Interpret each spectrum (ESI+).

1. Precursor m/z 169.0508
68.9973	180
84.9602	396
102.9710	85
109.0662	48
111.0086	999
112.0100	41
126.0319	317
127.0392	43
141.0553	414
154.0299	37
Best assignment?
Neutral losses: CO to 141.0553. [M+H]+ of C8H8O4; best candidate, uncertain: 2,6-Dimethoxyquinone, COC1=CC(=O)C=C(OC)C1=O. Likely class: Organooxygen compounds. (p = 0.60). Eluted at 1.6 min.
Possible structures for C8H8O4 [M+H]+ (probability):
  2,6-Dimethoxyquinone, COC1=CC(=O)C=C(OC)C1=O 60%
  2,5-Dimethoxy-1,4-benzoquinone, COC1=CC(=O)C(OC)=CC1=O 14%
  4,5-dimethoxycyclohexa-3,5-diene-1,2-dione, COC1=CC(=O)C(=O)C=C1OC 5%
  3,5-dimethoxycyclohexa-3,5-diene-1,2-dione, COC1=CC(=O)C(=O)C(OC)=C1 4%
  something else 17%

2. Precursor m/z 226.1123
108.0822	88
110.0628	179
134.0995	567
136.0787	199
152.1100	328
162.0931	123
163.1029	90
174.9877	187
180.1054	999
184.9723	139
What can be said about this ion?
Neutral losses: CH2O2 to 180.1054, C2H2O3 to 152.1100. By mass alone: 108.0822 C7H10N+. Eluted at 2.9 min.

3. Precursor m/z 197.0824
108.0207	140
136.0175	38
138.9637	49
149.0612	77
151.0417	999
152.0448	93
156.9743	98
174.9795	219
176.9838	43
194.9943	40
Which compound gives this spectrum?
Neutral losses: C2H6O to 151.0417. Tentative composition C10H13O4+. Much of the strong signal is not assigned to this ion. Eluted at 2.2 min.

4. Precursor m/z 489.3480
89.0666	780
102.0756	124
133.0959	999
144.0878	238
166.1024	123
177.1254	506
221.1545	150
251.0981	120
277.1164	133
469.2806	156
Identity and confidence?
By mass alone: 133.0959 C5H13N2O2+. Eluted at 3.8 min.

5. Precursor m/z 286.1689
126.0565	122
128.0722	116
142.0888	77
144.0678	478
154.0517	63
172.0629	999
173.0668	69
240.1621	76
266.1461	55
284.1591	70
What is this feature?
Tentative composition C14H24NO5+. This scan alone may not settle the call. Much of the strong signal is not assigned to this ion. Eluted at 2.7 min.

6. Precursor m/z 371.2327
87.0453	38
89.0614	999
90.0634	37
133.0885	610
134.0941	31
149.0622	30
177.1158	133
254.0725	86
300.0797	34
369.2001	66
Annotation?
[M+H]+ of C16H34O9; best candidate, uncertain: Octaethylene glycol, OCCOCCOCCOCCOCCOCCOCCOCCO. This scan alone may not settle the call. (p = 0.63). Eluted at 2.8 min.
Possible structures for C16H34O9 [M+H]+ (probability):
  Octaethylene glycol, OCCOCCOCCOCCOCCOCCOCCOCCO 63%
  something else 37%

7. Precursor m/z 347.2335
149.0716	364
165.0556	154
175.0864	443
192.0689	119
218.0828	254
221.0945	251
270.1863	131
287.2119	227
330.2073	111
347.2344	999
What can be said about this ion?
Neutral losses: NH3 to 330.2073, C2H4O2 to 287.2119. Ion C20H31N2O3+, likely [M+H]+ of C20H30N2O3; structure open. This scan alone may not settle the call. (p = 0.71). Eluted at 5.2 min.

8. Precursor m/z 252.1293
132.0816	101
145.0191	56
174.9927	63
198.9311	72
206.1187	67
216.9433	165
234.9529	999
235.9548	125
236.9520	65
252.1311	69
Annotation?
Likely inorganic or metal-containing ion. (p = 0.80). Eluted at 2.2 min.

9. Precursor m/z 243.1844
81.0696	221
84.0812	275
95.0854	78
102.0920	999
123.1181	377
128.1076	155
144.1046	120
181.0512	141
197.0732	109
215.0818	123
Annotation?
By mass alone: 123.1181 C9H15+, 84.0812 C5H10N+. Commonly read as 84.0812 (lysine or pipecolate immonium), though other structures fit. Eluted at 1.6 min.

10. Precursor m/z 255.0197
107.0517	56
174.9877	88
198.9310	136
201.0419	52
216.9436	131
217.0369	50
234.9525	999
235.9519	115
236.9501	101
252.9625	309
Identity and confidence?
Likely inorganic or metal-containing ion. (p = 0.80). Eluted at 1.9 min.

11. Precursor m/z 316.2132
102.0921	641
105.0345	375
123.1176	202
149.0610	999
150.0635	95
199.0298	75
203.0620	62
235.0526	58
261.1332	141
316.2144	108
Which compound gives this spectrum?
Ion C16H30NO5+, likely [M+H]+ of C16H29NO5; structure open. Likely class: Fatty Acyls. (p = 0.85). Eluted at 2.1 min.
Possible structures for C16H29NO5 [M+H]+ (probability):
  COC(=O)CCC(=O)OCCN1C(C)(C)CC(O)CC1(C)C 21%
  COC(=O)CCC(=O)OC1CC(C)(C)N(CCO)C(C)(C)C1 (in silico) 6%
  something else 73%

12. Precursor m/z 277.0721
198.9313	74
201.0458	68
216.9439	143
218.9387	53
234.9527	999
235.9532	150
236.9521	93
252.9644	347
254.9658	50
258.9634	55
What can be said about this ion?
Likely inorganic or metal-containing ion. (p = 0.80). Eluted at 1.8 min.

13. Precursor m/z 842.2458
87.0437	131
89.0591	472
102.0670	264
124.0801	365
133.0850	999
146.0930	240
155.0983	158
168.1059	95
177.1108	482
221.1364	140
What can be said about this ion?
By mass alone: 89.0591 C4H9O2+, 87.0437 C4H7O2+. Commonly read as 89.0591 (polyethylene glycol unit), though other structures fit. Eluted at 4.7 min.

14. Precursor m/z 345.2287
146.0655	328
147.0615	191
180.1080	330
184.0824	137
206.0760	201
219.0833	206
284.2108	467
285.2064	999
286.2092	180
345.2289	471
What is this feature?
Neutral losses: C2H4O2 to 285.2064. Eluted at 5.3 min.

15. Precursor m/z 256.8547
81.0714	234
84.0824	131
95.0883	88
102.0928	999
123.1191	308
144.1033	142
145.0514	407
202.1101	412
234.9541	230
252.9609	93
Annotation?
No confident match or formula. Eluted at 2.7 min.

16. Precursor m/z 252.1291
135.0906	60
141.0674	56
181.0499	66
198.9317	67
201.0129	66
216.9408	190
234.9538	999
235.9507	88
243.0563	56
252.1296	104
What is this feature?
Likely inorganic or metal-containing ion. This scan alone may not settle the call. (p = 0.78). Eluted at 2.2 min.

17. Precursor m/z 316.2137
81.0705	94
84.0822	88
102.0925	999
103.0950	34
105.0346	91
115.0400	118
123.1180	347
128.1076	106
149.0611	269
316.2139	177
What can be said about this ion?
Ion C16H30NO5+, likely [M+H]+ of C16H29NO5; structure open. (p = 0.89). Eluted at 2.3 min.
Possible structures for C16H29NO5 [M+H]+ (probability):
  COC(=O)CCC(=O)OCCN1C(C)(C)CC(O)CC1(C)C 21%
  COC(=O)CCC(=O)OC1CC(C)(C)N(CCO)C(C)(C)C1 (in silico) 6%
  something else 73%

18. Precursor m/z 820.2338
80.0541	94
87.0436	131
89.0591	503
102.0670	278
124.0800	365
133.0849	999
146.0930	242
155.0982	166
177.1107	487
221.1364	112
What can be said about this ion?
By mass alone: 89.0591 C4H9O2+, 87.0436 C4H7O2+. Commonly read as 89.0591 (polyethylene glycol unit), though other structures fit. Eluted at 4.7 min.

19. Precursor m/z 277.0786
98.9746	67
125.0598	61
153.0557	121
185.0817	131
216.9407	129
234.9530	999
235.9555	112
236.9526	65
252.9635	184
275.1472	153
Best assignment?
Tentative composition C12H13N4O2S+. This scan alone may not settle the call. Much of the strong signal is not assigned to this ion. Eluted at 2.4 min.

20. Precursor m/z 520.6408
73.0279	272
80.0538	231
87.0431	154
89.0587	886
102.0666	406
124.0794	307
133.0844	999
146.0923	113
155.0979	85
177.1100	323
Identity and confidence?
By mass alone: 89.0587 C4H9O2+, 87.0431 C4H7O2+, 73.0279 C3H5O2+. Commonly read as 89.0587 (polyethylene glycol unit), though other structures fit. Eluted at 4.3 min.

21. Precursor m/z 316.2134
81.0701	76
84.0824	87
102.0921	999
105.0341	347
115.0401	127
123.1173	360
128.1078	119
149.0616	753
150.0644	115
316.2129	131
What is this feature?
Ion C16H30NO5+, likely [M+H]+ of C16H29NO5; structure open. (p = 0.87). Eluted at 2.1 min.
Possible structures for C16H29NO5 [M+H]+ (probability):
  COC(=O)CCC(=O)OCCN1C(C)(C)CC(O)CC1(C)C 21%
  COC(=O)CCC(=O)OC1CC(C)(C)N(CCO)C(C)(C)C1 (in silico) 6%
  something else 73%

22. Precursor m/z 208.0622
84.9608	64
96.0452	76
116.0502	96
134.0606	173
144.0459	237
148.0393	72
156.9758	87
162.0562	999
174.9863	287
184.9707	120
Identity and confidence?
Reads as calcium adduct ion (CaC7H15NO2Na+). (p = 0.70). Eluted at 1.5 min.

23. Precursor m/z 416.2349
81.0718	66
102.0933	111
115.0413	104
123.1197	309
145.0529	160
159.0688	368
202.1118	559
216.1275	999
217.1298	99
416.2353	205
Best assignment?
By mass alone: 102.0933 C5H12NO+, 81.0718 C6H9+. Eluted at 2.9 min.

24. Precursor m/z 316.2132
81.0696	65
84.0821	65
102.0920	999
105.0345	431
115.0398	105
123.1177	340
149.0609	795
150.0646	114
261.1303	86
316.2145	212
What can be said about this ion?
Ion C16H30NO5+, likely [M+H]+ of C16H29NO5; structure open. (p = 0.88). Eluted at 2.1 min.
Possible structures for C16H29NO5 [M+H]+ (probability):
  COC(=O)CCC(=O)OCCN1C(C)(C)CC(O)CC1(C)C 21%
  COC(=O)CCC(=O)OC1CC(C)(C)N(CCO)C(C)(C)C1 (in silico) 6%
  something else 73%

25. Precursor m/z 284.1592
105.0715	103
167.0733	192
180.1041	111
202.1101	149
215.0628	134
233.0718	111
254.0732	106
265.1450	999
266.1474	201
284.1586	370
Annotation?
Tentative formulas, best first: C13H22N3O4+, score 0.63; C11H27NO5P+, score 0.28. Top candidate: [M+H]+ of C13H21N3O4. Eluted at 2.8 min.

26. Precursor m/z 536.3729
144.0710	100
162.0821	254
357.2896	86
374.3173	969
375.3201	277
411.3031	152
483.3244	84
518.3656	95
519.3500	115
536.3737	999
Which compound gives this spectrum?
Neutral losses: NH3 to 519.3500, C6H10O5 to 374.3173. Tentative formulas, best first: C27H55NO7P+, score 0.79; C26H54N3O6S+, score 0.09. Top candidate: [M+H]+ of C27H54NO7P. Eluted at 5.3 min.

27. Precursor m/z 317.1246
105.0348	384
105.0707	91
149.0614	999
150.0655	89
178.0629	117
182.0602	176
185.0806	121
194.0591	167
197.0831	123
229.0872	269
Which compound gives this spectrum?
Neutral losses: C5H8O4 to 185.0806. Ion C14H21O8+, likely [M+H]+ of C14H20O8; structure open. This scan alone may not settle the call. (p = 0.87). Eluted at 2.5 min.

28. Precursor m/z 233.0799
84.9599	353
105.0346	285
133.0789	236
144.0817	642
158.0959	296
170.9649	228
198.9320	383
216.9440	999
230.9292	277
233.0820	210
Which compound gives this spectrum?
Ion formula C11H14NaO4+; adduct and structure open. This ion alone may not settle the call. Much of the strong signal is not assigned to this ion. Eluted at 1.6 min.

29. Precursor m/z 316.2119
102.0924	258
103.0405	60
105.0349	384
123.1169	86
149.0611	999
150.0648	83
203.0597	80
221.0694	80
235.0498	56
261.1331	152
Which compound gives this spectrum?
Tentative composition C16H30NO5+. (p = 0.66). Eluted at 2.0 min.

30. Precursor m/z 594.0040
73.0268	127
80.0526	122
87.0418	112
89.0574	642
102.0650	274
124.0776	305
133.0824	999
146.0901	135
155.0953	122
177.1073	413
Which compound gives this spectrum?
By mass alone: 124.0776 C7H10NO+, 73.0268 C3H5O2+. Eluted at 4.4 min.

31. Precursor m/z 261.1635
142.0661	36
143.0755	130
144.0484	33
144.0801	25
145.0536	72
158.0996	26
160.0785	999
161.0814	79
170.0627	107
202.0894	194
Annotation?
Neutral losses: C3H9N to 202.0894. Tentative formulas, best first: C12H25N2O2S+, score 0.48. Eluted at 2.8 min.

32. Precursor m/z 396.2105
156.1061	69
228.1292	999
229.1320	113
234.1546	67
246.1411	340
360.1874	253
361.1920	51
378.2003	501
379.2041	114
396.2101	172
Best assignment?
Neutral losses: H2O to 378.2003, 2 H2O to 360.1874. Tentative composition C23H27FN3O2+. (p = 0.51). Eluted at 3.0 min.

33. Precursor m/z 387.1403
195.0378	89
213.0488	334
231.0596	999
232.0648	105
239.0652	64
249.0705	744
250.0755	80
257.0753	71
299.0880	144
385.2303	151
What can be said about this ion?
Likely metal adduct ion. (p = 0.60). Eluted at 3.0 min.

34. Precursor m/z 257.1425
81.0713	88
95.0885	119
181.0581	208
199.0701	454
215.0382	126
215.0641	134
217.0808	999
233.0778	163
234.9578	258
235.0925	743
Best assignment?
Neutral losses: C6H10O5 to 95.0885. By mass alone: 81.0713 C6H9+. Eluted at 3.0 min.

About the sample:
Sample origin: Homo sapiens
MS platform: impact
Sample metadata: clinical group: type 1 diabetes; method: C18 reverse phase, positive ESI, Bruker Maxis Impact; extract: methanol-water (1:1); material: feces
Dataset: SEED Grants - - Fecal
Repository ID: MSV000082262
